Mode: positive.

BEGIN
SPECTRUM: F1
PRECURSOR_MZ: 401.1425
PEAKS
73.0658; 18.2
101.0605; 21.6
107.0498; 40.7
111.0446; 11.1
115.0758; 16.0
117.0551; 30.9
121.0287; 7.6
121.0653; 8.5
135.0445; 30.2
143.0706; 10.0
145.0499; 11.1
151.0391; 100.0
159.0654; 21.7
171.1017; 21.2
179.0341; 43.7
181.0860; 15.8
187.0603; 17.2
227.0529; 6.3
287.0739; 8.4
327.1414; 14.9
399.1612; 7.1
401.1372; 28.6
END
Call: Fragments with one fitting formula: 121.0653 C8H9O+, 117.0551 C5H9O3+, 115.0758 C6H11O2+, 111.0446 C6H7O2+, 107.0498 C7H7O+, 101.0605 C5H9O2+. Tentative formulas, best first: C18H25O10+ (score 0.25, explains 85%). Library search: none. RT 5.5 min.

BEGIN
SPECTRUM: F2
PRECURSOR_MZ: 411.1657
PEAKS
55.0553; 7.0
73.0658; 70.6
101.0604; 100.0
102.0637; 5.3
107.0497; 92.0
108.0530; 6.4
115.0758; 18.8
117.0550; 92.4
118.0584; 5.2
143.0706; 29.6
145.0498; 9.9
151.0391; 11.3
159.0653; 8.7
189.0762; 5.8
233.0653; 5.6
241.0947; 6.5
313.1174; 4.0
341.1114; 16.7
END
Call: Fragments with one fitting formula: 117.0550 C5H9O3+, 115.0758 C6H11O2+, 107.0497 C7H7O+, 101.0604 C5H9O2+. Tentative formulas, best first: C21H23N4O5+ (score 0.17, explains 71%). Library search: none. RT 5.3 min.

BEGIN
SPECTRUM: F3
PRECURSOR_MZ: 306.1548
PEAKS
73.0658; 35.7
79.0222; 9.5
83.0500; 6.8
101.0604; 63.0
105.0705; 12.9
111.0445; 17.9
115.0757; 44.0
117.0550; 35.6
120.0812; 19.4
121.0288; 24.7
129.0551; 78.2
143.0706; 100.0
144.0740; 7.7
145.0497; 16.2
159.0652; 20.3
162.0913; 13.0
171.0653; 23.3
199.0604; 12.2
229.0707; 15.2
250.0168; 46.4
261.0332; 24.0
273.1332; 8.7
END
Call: Ion formula probably C13H24NO7+. (p = 0.59). RT 5.4 min.
Peak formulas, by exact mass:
- m/z 73.0658 C4H9O+
- m/z 83.0500 C5H7O+
- m/z 101.0604 C5H9O2+
- m/z 105.0705 C8H9+
- m/z 111.0445 C6H7O2+ (loss of C7H17NO5)
- m/z 115.0757 C6H11O2+ (loss of C7H13NO5)
- m/z 117.0550 C5H9O3+ (loss of C8H15NO4)
- m/z 121.0288 C7H5O2+ (loss of C6H19NO5)
- m/z 129.0551 C6H9O3+ (loss of C7H15NO4)
- m/z 145.0497 C6H9O4+ (loss of C7H15NO3)
- m/z 159.0652 C7H11O4+ (loss of C6H13NO3)
- m/z 162.0913 C10H12NO+ (loss of C3H12O6)
- m/z 171.0653 C8H11O4+ (loss of C5H13NO3)
- m/z 229.0707 C10H13O6+ (loss of C3H11NO)

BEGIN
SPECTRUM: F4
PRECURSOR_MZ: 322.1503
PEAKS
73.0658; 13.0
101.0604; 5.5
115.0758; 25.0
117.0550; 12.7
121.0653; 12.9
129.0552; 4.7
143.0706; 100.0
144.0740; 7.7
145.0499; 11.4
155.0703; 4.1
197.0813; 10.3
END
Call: Ion formula probably C13H24NO8+. (p = 0.55). RT 5.3 min.
Peak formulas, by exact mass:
- m/z 73.0658 C4H9O+
- m/z 101.0604 C5H9O2+
- m/z 115.0758 C6H11O2+
- m/z 117.0550 C5H9O3+
- m/z 121.0653 C8H9O+
- m/z 129.0552 C6H9O3+ (loss of C7H15NO5)
- m/z 145.0499 C6H9O4+ (loss of C7H15NO4)
- m/z 155.0703 C8H11O3+ (loss of C5H13NO5)
- m/z 197.0813 C10H13O4+ (loss of C3H11NO4)

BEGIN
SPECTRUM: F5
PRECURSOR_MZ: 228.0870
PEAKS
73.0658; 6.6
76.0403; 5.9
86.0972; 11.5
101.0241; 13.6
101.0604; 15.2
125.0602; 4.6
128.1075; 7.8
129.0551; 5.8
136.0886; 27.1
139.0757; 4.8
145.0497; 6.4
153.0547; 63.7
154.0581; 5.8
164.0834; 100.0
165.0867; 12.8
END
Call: Mass differences fit C2H5NO2 to 153.0547. Tentative formulas, best first: C10H14NO5+ (score 0.57, explains 84%). Top candidate: [M+H]+ of C10H13NO5. Under C10H14NO5+: assigned ions: 153.0547 C8H9O3+, 145.0497 C6H9O4+, 139.0757 C8H11O2+, 129.0551 C6H9O3+, 128.1075 C7H14NO+, 125.0602 C7H9O2+, 101.0604 C5H9O2+, 101.0241 C4H5O3+, 76.0403 C2H6NO2+, 73.0658 C4H9O+. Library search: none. RT 5.4 min.

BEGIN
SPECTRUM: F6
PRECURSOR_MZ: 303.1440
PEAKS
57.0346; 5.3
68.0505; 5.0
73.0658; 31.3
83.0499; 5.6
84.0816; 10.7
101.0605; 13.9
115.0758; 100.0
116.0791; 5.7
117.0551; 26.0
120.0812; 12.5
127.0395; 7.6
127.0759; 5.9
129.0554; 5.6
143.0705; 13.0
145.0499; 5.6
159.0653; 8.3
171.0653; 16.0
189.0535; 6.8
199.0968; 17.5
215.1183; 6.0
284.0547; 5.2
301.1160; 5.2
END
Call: Fragments with one fitting formula: 129.0554 C6H9O3+, 127.0759 C7H11O2+, 127.0395 C6H7O3+, 120.0812 C8H10N+, 117.0551 C5H9O3+, 115.0758 C6H11O2+, 101.0605 C5H9O2+, 84.0816 C5H10N+, 83.0499 C5H7O+. Formula: undetermined. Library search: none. RT 5.4 min.

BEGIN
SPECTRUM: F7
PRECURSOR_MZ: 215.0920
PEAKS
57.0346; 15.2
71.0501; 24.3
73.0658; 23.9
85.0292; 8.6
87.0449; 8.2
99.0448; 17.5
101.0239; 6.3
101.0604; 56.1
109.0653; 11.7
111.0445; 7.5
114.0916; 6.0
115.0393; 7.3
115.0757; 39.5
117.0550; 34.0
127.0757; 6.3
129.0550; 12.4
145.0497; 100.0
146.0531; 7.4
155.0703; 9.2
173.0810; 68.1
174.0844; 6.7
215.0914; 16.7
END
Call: Ion formula probably C10H15O5+. (p = 0.83). RT 5.3 min.
Peak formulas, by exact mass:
- m/z 57.0346 C3H5O+ (loss of C7H10O4)
- m/z 71.0501 C4H7O+ (loss of C6H8O4)
- m/z 73.0658 C4H9O+ (loss of C6H6O4)
- m/z 85.0292 C4H5O2+ (loss of C6H10O3)
- m/z 87.0449 C4H7O2+ (loss of C6H8O3)
- m/z 99.0448 C5H7O2+ (loss of C5H8O3)
- m/z 101.0239 C4H5O3+ (loss of C6H10O2)
- m/z 101.0604 C5H9O2+ (loss of C5H6O3)
- m/z 109.0653 C7H9O+ (loss of C3H6O4)
- m/z 111.0445 C6H7O2+ (loss of C4H8O3)
- m/z 115.0393 C5H7O3+ (loss of C5H8O2)
- m/z 115.0757 C6H11O2+ (loss of C4H4O3)
- m/z 117.0550 C5H9O3+ (loss of C5H6O2)
- m/z 127.0757 C7H11O2+ (loss of C3H4O3)
- m/z 129.0550 C6H9O3+ (loss of C4H6O2)
- m/z 145.0497 C6H9O4+ (loss of C4H6O)
- m/z 155.0703 C8H11O3+ (loss of C2H4O2)
- m/z 173.0810 C8H13O4+ (loss of C2H2O)
- m/z 215.0914 precursor

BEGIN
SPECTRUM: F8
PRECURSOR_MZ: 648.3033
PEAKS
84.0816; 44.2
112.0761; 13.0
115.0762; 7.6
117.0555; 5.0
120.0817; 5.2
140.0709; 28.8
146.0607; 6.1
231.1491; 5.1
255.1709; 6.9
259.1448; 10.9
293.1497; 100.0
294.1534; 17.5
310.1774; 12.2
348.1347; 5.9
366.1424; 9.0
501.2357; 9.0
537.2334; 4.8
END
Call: Fragments with one fitting formula: 140.0709 C7H10NO2+, 120.0817 C8H10N+, 117.0555 C5H9O3+, 115.0762 C6H11O2+, 112.0761 C6H10NO+, 84.0816 C5H10N+. Commonly read as 84.0816 (lysine or pipecolate immonium), though other structures fit. Formula: undetermined. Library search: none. RT 5.4 min.

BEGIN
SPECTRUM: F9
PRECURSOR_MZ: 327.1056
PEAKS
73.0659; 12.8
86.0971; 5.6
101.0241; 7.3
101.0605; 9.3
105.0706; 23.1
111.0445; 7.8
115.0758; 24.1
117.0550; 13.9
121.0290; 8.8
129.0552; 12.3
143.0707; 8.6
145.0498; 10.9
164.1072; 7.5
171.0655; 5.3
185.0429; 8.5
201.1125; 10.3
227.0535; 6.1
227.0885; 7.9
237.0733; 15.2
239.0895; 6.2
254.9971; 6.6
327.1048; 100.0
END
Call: Fragments with one fitting formula: 129.0552 C6H9O3+, 117.0550 C5H9O3+, 115.0758 C6H11O2+, 111.0445 C6H7O2+, 105.0706 C8H9+, 101.0605 C5H9O2+, 101.0241 C4H5O3+, 86.0971 C5H12N+. Commonly read as 86.0971 (leucine or isoleucine immonium), though other structures fit. Formula: undetermined. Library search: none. RT 5.3 min.

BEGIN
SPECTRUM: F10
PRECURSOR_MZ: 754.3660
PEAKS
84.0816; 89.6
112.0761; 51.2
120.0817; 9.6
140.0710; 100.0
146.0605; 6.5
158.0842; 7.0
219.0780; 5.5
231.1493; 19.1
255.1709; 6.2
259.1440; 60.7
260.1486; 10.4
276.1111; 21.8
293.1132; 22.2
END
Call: Fragments with one fitting formula: 140.0710 C7H10NO2+, 120.0817 C8H10N+, 112.0761 C6H10NO+, 84.0816 C5H10N+. Commonly read as 84.0816 (lysine or pipecolate immonium), though other structures fit. Formula: undetermined. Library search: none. RT 5.4 min.

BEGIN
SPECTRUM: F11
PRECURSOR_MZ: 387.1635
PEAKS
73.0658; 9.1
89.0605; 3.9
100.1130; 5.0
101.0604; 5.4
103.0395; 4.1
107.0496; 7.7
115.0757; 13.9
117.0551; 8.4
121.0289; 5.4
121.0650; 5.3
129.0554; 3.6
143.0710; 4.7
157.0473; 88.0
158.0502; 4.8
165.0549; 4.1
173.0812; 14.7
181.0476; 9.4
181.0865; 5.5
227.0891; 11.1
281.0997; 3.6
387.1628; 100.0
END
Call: Fragments with one fitting formula: 117.0551 C5H9O3+, 115.0757 C6H11O2+, 107.0496 C7H7O+, 101.0604 C5H9O2+, 100.1130 C6H14N+, 73.0658 C4H9O+. Formula: undetermined. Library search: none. RT 5.3 min.

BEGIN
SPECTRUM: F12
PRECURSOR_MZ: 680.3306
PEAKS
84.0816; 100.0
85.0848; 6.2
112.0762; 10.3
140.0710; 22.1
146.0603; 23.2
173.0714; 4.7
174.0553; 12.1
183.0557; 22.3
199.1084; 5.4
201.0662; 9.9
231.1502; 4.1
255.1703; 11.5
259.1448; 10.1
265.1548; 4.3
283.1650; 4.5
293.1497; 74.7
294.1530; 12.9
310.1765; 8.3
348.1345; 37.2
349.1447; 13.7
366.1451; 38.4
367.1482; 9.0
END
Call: Fragments with one fitting formula: 140.0710 C7H10NO2+, 112.0762 C6H10NO+, 84.0816 C5H10N+. Commonly read as 84.0816 (lysine or pipecolate immonium), though other structures fit. Formula: undetermined. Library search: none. RT 5.3 min.

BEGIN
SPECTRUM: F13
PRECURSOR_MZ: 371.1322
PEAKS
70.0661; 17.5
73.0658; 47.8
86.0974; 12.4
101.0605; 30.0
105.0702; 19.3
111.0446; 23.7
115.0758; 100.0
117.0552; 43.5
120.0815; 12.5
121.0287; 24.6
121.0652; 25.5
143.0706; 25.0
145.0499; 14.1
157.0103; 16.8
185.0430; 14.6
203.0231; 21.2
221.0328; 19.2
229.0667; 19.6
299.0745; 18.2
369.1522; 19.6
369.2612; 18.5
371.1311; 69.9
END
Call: Fragments with one fitting formula: 121.0652 C8H9O+, 120.0815 C8H10N+, 117.0552 C5H9O3+, 115.0758 C6H11O2+, 111.0446 C6H7O2+, 105.0702 C8H9+, 101.0605 C5H9O2+, 86.0974 C5H12N+. Formula: undetermined. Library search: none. RT 5.3 min.

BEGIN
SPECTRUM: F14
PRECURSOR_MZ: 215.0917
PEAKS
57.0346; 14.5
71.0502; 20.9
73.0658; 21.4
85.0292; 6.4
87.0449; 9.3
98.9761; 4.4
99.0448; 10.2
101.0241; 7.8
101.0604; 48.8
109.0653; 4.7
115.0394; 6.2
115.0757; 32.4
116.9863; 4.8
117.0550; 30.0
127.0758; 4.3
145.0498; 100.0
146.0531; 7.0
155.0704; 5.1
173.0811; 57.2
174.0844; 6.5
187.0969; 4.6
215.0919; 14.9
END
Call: Ion formula probably C10H15O5+. (p = 0.83). RT 5.5 min.
Peak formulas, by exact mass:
- m/z 57.0346 C3H5O+ (loss of C7H10O4)
- m/z 71.0502 C4H7O+ (loss of C6H8O4)
- m/z 73.0658 C4H9O+ (loss of C6H6O4)
- m/z 85.0292 C4H5O2+ (loss of C6H10O3)
- m/z 87.0449 C4H7O2+ (loss of C6H8O3)
- m/z 99.0448 C5H7O2+ (loss of C5H8O3)
- m/z 101.0241 C4H5O3+ (loss of C6H10O2)
- m/z 101.0604 C5H9O2+ (loss of C5H6O3)
- m/z 109.0653 C7H9O+ (loss of C3H6O4)
- m/z 115.0394 C5H7O3+ (loss of C5H8O2)
- m/z 115.0757 C6H11O2+ (loss of C4H4O3)
- m/z 117.0550 C5H9O3+ (loss of C5H6O2)
- m/z 127.0758 C7H11O2+ (loss of C3H4O3)
- m/z 145.0498 C6H9O4+ (loss of C4H6O)
- m/z 155.0704 C8H11O3+ (loss of C2H4O2)
- m/z 173.0811 C8H13O4+ (loss of C2H2O)
- m/z 187.0969 C9H15O4+ (loss of CO)
- m/z 215.0919 precursor

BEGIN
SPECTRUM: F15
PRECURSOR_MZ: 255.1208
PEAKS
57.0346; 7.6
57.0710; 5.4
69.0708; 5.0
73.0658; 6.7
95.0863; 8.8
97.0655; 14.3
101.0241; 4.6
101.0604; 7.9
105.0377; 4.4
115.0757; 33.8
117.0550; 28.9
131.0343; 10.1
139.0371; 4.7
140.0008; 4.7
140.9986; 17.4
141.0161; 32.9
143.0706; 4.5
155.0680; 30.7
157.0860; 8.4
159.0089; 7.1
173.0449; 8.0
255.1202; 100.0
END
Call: Fragments with one fitting formula: 117.0550 C5H9O3+, 115.0757 C6H11O2+, 101.0604 C5H9O2+, 101.0241 C4H5O3+, 97.0655 C6H9O+, 95.0863 C7H11+, 73.0658 C4H9O+, 69.0708 C5H9+. Formula: undetermined. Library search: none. RT 5.3 min.

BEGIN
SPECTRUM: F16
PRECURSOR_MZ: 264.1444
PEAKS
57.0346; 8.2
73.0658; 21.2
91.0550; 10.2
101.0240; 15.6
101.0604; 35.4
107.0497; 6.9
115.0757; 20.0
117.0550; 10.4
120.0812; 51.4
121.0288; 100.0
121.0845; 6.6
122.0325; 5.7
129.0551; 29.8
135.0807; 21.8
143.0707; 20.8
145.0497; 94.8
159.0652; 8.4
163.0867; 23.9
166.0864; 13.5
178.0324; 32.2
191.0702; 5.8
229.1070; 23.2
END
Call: Fragments with one fitting formula: 129.0551 C6H9O3+, 117.0550 C5H9O3+, 115.0757 C6H11O2+, 101.0604 C5H9O2+, 101.0240 C4H5O3+, 73.0658 C4H9O+. Formula: undetermined. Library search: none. RT 5.3 min.

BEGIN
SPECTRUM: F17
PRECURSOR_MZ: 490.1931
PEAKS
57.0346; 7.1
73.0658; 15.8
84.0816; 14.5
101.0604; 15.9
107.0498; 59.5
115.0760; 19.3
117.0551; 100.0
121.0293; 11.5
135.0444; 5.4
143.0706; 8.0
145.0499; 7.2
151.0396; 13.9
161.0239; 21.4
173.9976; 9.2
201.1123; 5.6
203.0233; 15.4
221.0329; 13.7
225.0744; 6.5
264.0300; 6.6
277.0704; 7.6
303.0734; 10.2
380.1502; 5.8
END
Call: Fragments with one fitting formula: 117.0551 C5H9O3+, 115.0760 C6H11O2+, 107.0498 C7H7O+, 101.0604 C5H9O2+, 84.0816 C5H10N+. Formula: undetermined. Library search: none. RT 5.4 min.

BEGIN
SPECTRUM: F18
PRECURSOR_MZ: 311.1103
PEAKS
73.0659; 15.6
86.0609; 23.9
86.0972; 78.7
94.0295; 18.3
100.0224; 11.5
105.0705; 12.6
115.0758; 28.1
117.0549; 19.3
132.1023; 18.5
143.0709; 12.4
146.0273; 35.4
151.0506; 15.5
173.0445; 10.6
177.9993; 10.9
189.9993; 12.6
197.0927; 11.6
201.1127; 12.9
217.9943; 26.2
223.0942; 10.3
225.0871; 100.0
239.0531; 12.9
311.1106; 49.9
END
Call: Fragments with one fitting formula: 132.1023 C6H14NO2+, 117.0549 C5H9O3+, 115.0758 C6H11O2+, 105.0705 C8H9+, 94.0295 C5H4NO+, 86.0972 C5H12N+, 86.0609 C4H8NO+. Commonly read as 86.0972 (leucine or isoleucine immonium), though other structures fit. Formula: undetermined. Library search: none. RT 5.4 min.

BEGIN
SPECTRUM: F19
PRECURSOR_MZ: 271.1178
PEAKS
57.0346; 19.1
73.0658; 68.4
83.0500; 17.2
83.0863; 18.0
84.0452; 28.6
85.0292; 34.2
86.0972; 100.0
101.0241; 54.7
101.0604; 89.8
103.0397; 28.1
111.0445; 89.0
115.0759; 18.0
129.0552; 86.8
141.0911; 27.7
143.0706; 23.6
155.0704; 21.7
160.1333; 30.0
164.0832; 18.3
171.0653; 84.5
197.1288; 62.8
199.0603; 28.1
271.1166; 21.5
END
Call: Fragments with one fitting formula: 129.0552 C6H9O3+, 115.0759 C6H11O2+, 111.0445 C6H7O2+, 103.0397 C4H7O3+, 101.0604 C5H9O2+, 101.0241 C4H5O3+, 86.0972 C5H12N+, 85.0292 C4H5O2+, 84.0452 C4H6NO+, 83.0863 C6H11+, 83.0500 C5H7O+, 73.0658 C4H9O+. Commonly read as 86.0972 (leucine or isoleucine immonium), 84.0452 (glutamate or glutamine fragment), though other structures fit. Formula: undetermined. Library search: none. RT 5.3 min.

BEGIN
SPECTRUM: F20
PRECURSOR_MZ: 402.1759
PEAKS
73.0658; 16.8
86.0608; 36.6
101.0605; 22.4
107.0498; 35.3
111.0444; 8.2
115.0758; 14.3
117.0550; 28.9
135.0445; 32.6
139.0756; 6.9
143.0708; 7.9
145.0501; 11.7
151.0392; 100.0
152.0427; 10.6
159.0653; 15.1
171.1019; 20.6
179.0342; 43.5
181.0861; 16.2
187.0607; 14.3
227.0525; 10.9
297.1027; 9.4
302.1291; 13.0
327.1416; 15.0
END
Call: Fragments with one fitting formula: 117.0550 C5H9O3+, 115.0758 C6H11O2+, 111.0444 C6H7O2+, 107.0498 C7H7O+, 101.0605 C5H9O2+, 86.0608 C4H8NO+. Formula: undetermined. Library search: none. RT 5.5 min.

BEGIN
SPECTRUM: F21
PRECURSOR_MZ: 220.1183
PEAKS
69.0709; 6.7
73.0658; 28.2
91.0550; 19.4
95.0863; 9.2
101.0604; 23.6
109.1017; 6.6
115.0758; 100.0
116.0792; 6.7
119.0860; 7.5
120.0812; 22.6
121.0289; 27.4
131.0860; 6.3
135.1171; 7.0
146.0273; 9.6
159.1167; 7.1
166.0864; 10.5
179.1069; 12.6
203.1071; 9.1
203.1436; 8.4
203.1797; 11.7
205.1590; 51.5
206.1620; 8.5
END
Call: Mass differences fit 3 H2O to 166.0864. Fragments with one fitting formula: 115.0758 C6H11O2+, 101.0604 C5H9O2+, 73.0658 C4H9O+, 69.0709 C5H9+. Formula: undetermined. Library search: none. RT 5.3 min.

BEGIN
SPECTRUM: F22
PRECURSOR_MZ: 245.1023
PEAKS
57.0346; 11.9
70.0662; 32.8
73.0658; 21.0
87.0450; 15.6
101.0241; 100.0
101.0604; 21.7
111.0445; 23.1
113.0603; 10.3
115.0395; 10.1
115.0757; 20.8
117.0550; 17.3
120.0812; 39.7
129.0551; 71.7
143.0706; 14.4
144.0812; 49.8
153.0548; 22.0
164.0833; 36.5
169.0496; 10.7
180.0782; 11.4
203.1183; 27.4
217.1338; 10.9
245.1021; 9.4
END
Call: Mass differences fit C5H8O4 to 113.0603. Fragments with one fitting formula: 144.0812 C10H10N+, 129.0551 C6H9O3+, 120.0812 C8H10N+, 117.0550 C5H9O3+, 115.0757 C6H11O2+, 115.0395 C5H7O3+, 113.0603 C6H9O2+, 111.0445 C6H7O2+, 101.0604 C5H9O2+, 101.0241 C4H5O3+, 87.0450 C4H7O2+. Commonly read as 120.0812 (phenylalanine immonium), though other structures fit. Formula: undetermined. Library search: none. RT 5.5 min.

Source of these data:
Source: Fusarium fujikuroi
MS platform: Q Exactive
Sample: medium: high-nitrogen ICI medium (60 mM NH4NO3); material: culture extract; treatment: unconditioned medium control
Study: Fusarium
